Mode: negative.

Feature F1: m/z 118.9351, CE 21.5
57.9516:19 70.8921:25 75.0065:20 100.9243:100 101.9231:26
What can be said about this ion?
Likely inorganic or metal-containing ion. Confidence 0.65. The spectrum may be mixed. Retention time: 23.5 min.

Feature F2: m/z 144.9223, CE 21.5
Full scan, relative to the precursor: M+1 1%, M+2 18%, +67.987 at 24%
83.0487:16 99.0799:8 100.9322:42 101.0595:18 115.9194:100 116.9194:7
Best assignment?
Likely inorganic or metal-containing ion. Confidence 0.80. Retention time: 23.5 min.

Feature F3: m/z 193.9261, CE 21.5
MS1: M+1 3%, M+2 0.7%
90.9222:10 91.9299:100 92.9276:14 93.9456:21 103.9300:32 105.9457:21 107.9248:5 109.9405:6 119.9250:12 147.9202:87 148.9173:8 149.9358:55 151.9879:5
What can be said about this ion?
Likely inorganic or metal-containing ion. Confidence 0.80. Retention time: 23.5 min.

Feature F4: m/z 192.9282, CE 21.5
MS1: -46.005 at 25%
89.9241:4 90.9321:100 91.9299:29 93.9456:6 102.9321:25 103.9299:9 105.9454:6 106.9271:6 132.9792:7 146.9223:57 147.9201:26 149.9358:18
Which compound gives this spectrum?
Likely inorganic or metal-containing ion. Confidence 0.80. Retention time: 23.5 min.

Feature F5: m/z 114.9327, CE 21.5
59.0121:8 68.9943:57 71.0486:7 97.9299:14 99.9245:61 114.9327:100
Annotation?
Likely inorganic or metal-containing ion. A better scan would help confirm this. Confidence 0.78. The spectrum may be mixed. Retention time: 23.5 min.

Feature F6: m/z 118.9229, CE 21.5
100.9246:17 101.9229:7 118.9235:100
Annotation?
Likely inorganic or metal-containing ion. A better scan would help confirm this. Confidence 0.78. The spectrum may be mixed. Retention time: 23.5 min.

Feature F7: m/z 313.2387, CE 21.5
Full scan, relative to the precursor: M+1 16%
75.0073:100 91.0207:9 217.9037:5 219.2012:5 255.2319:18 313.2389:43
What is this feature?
Ion C18H33O4-, likely [M-H]- of C18H34O4; structure open. Retention time: 23.5 min.

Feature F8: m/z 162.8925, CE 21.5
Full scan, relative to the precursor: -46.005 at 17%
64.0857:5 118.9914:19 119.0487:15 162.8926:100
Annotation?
Likely inorganic or metal-containing ion. A better scan would help confirm this. Confidence 0.78. Retention time: 23.5 min.

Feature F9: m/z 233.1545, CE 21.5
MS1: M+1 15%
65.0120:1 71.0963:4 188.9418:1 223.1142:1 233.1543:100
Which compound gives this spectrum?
Likely inorganic or metal-containing ion. A better scan would help confirm this. Confidence 0.78. Retention time: 23.5 min.

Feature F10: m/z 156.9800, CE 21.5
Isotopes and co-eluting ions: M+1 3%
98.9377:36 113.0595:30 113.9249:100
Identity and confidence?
Likely inorganic or metal-containing ion. Confidence 0.80. Retention time: 23.5 min.

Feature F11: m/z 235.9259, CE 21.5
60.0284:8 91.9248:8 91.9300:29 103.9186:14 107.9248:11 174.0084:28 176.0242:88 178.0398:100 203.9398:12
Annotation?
Likely inorganic or metal-containing ion. A better scan would help confirm this. Confidence 0.78. The spectrum may be mixed. Retention time: 23.6 min.

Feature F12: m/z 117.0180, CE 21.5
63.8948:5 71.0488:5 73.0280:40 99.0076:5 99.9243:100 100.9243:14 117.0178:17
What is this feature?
Likely inorganic or metal-containing ion. Confidence 0.80. The spectrum may be mixed. Retention time: 23.6 min.

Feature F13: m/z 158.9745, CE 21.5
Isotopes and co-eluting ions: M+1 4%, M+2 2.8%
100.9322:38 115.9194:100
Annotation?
Likely inorganic or metal-containing ion. Confidence 0.80. Retention time: 23.6 min.

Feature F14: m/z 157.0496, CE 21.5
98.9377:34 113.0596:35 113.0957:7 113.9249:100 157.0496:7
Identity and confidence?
Likely inorganic or metal-containing ion. Confidence 0.80. The spectrum may be mixed. Retention time: 23.6 min.

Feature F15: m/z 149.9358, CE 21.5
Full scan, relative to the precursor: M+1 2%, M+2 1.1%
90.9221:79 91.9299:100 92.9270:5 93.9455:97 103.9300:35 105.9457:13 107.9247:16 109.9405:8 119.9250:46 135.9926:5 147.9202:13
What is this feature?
Likely inorganic or metal-containing ion. Confidence 0.80. Retention time: 23.6 min.

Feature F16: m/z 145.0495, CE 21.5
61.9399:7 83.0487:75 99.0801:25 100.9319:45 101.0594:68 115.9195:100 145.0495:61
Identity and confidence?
Likely inorganic or metal-containing ion. A better scan would help confirm this. Confidence 0.78. The spectrum may be mixed. Retention time: 23.6 min.

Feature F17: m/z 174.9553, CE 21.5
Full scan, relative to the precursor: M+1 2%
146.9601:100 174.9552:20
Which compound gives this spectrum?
Likely inorganic or metal-containing ion. A better scan would help confirm this. Confidence 0.78. Retention time: 23.6 min.

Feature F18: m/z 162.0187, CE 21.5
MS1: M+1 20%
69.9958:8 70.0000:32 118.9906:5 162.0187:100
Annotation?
Likely inorganic or metal-containing ion. A better scan would help confirm this. Confidence 0.78. Retention time: 23.6 min.

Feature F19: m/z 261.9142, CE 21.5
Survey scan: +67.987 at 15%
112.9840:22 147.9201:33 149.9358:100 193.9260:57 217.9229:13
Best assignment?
Likely inorganic or metal-containing ion. Confidence 0.80. Retention time: 23.6 min.

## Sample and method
Organism or sample type: Solanum lycopersicum
Acquired on: Thermo Q Exactive Plus Orbitrap
Preparation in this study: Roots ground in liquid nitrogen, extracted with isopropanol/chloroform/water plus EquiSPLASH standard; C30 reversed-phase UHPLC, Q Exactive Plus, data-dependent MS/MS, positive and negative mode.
Strain: Moneymaker
Method: C30 reversed phase, negative mode
Treatment: hypoxia (48 h waterlogging)
Material: roots
Extract: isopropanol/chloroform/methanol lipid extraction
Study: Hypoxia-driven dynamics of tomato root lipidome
